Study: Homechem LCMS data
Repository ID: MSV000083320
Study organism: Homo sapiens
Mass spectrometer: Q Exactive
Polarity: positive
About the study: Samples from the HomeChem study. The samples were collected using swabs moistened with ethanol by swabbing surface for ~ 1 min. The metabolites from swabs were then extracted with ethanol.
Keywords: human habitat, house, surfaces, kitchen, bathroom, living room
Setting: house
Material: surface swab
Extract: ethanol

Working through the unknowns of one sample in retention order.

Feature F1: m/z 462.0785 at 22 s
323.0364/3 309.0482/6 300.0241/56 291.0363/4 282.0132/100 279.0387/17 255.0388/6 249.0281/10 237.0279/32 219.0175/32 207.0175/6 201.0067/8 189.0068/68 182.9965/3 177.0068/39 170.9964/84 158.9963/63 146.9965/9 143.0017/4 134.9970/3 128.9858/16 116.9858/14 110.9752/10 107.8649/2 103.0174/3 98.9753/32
Formula: undetermined. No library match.

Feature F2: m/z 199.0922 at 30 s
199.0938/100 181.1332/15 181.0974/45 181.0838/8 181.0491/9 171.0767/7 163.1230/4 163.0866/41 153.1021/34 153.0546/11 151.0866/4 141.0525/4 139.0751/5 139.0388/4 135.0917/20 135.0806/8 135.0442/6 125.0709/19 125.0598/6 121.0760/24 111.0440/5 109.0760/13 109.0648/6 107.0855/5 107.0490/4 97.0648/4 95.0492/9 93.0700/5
Formula: undetermined. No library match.

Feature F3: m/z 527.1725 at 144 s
527.1725/100(C22H32NaO13+ (precursor)) 467.1511/8(C20H28NaO11+ (loss of C2H4O2)) 465.1754/15 383.1302/4(C16H24NaO9+) 329.0830/11(C12H18NaO9+) 221.0785/7(C10H14NaO4+) 220.0709/9(C10H13NaO4+•) 185.0429/4 167.0709/3(C9H11O3+) 160.8871/4 151.0757/5(C9H11O2+) 137.0599/3(C8H9O2+) 131.9999/3 123.1641/3 87.0852/4
Ion formula probably C22H32NaO13+. This scan alone may not settle the call. (p = 0.90)

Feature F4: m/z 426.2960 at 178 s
426.2959/100(C22H40N3O5+ (precursor)) 227.1752/24(C12H23N2O2+) 214.1436/12(C11H20NO3+) 213.1595/53(C11H21N2O2+) 200.1279/6(C10H18NO3+) 196.1329/14(C11H18NO2+) 195.1489/2 182.1174/6(C10H16NO2+) 124.1121/1
Ion formula probably C22H40N3O5+. (p = 0.58)

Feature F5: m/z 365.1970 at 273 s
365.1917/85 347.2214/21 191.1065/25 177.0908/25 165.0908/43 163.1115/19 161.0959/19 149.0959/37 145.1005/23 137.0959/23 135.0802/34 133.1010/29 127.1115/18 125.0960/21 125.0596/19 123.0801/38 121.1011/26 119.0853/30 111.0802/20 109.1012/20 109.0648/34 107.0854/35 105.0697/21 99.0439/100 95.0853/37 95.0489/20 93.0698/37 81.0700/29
Formula candidates: C21H25N4O2+ (96% of fragment height); C20H29O6+ (96% of fragment height). Top candidate: [M+H]+ of C21H24N4O2. Under C21H25N4O2+: fragments: 191.1065 C12H15O2+, 177.0908 C11H13O2+, 165.0908 C10H13O2+, 163.1115 C11H15O+, 161.0959 C11H13O+, 149.0959 C10H13O+, 145.1005 C11H13+, 137.0959 C9H13O+, 135.0802 C9H11O+, 133.1010 C10H13+, 127.1115 C8H15O+, 125.0960 C8H13O+, 125.0596 C7H9O2+, 123.0801 C8H11O+, 121.1011 C9H13+, 119.0853 C9H11+, 111.0802 C7H11O+, 109.1012 C8H13+, 109.0648 C7H9O+, 107.0854 C8H11+, 105.0697 C8H9+, 99.0439 C5H7O2+, 95.0853 C7H11+, 95.0489 C6H7O+, 93.0698 C7H9+, 81.0700 C6H9+. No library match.

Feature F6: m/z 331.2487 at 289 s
313.1799/23 271.2461/100 203.1064/40 189.0915/23 187.1113/28 185.1323/25 163.1113/33(C11H15O+) 161.0959/54(C11H13O+) 159.1167/25(C12H15+) 149.0954/29(C10H13O+) 147.1162/36(C11H15+) 147.0803/24(C10H11O+) 145.1013/37(C11H13+) 133.1011/39(C10H13+) 121.1010/44(C9H13+) 121.0645/25(C8H9O+) 119.0852/37(C9H11+) 117.0740/22 116.0707/69 109.1011/37(C8H13+) 109.0646/28(C7H9O+) 107.0855/49(C8H11+) 105.0695/39(C8H9+) 95.0854/41(C7H11+) 95.0489/38(C6H7O+) 93.0698/28(C7H9+) 91.0540/25(C7H7+) 81.0699/32(C6H9+)
Ion C18H35O5+, likely [M+H]+ of C18H34O5; structure open. This scan alone may not settle the call. (p = 0.87)

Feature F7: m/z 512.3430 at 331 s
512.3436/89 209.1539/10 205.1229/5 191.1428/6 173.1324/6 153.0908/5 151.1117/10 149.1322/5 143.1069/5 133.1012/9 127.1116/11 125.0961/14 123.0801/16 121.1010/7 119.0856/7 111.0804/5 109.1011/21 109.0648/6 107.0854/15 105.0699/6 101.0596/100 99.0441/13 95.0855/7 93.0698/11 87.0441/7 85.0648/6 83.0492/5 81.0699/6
Formula candidates: C24H50NO10+ (100% of fragment height). Under C24H50NO10+: fragment formulas: 209.1539 C13H21O2+, 205.1229 C13H17O2+, 191.1428 C13H19O+, 173.1324 C13H17+, 153.0908 C9H13O2+, 151.1117 C10H15O+, 149.1322 C11H17+, 143.1069 C8H15O2+, 133.1012 C10H13+, 127.1116 C8H15O+, 125.0961 C8H13O+, 123.0801 C8H11O+, 121.1010 C9H13+, 119.0856 C9H11+, 111.0804 C7H11O+, 109.1011 C8H13+, 109.0648 C7H9O+, 107.0854 C8H11+, 105.0699 C8H9+, 101.0596 C5H9O2+, 99.0441 C5H7O2+, 95.0855 C7H11+, 93.0698 C7H9+, 87.0441 C4H7O2+, 85.0648 C5H9O+, 83.0492 C5H7O+, 81.0699 C6H9+. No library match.

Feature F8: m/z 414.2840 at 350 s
207.1378/10(C13H19O2+) 189.1273/3 149.0960/100(C10H13O+) 147.0802/5(C10H11O+) 133.0648/2 121.0647/37(C8H9O+) 115.0753/6(C6H11O2+) 109.0647/3 107.0490/3 93.0699/3 91.0540/3
Ion formula probably C22H40NO6+. Another ion of the same compound would help confirm this. (p = 0.69)

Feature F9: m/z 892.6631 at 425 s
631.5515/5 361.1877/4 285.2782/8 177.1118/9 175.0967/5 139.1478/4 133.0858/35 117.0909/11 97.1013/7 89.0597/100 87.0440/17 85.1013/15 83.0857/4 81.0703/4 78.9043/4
Low-mass fragments fit 133.0858 C6H13O3+, 117.0909 C6H13O2+, 97.1013 C7H13+, 89.0597 C4H9O2+, 87.0440 C4H7O2+, 85.1013 C6H13+. Formula: undetermined. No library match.

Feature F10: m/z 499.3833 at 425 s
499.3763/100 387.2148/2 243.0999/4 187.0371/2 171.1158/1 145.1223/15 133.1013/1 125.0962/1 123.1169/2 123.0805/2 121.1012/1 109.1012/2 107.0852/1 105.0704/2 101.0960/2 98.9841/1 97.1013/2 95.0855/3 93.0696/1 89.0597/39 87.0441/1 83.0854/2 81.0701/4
Low-mass fragments fit 145.1223 C8H17O2+, 101.0960 C6H13O+, 95.0855 C7H11+, 89.0597 C4H9O2+, 81.0701 C6H9+. Formula: undetermined. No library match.

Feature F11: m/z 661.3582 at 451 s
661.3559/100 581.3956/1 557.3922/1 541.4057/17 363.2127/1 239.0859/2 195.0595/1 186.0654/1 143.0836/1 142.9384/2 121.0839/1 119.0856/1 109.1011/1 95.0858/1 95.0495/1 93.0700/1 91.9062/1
Low-mass fragments fit 119.0856 C9H11+, 95.0495 C6H7O+, 93.0700 C7H9+. Formula: undetermined. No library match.

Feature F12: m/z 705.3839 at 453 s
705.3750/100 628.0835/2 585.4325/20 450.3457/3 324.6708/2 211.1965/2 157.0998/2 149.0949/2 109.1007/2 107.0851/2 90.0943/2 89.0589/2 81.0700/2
Low-mass fragments fit 109.1007 C8H13+, 107.0851 C8H11+, 81.0700 C6H9+. Formula: undetermined. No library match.

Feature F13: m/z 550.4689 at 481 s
533.4407/22(C30H61O7+ (loss of NH3)) 447.3466/5 339.3253/4 298.3472/20(C20H44N+) 283.1746/13(C12H27O7+) 224.2612/3 177.1120/13 133.0859/54 125.1321/3 123.1167/6(C9H15+) 117.0908/3 111.1168/15(C8H15+) 109.1011/12(C8H13+) 97.1012/21(C7H13+) 95.0855/11(C7H11+) 89.0597/100 87.0441/4 85.1013/7(C6H13+) 83.0857/20(C6H11+) 81.0700/10(C6H9+)
Tentatively CCCCCCCCC=CCCCCCCCCOCCOCCOCCOCCOCCOCCO or a related isomer (C30H60O7, [M+NH4]+). (p = 0.57).
Structure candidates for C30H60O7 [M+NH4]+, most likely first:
CCCCCCCCC=CCCCCCCCCOCCOCCOCCOCCOCCOCCO, p=0.57
not listed, p=0.43
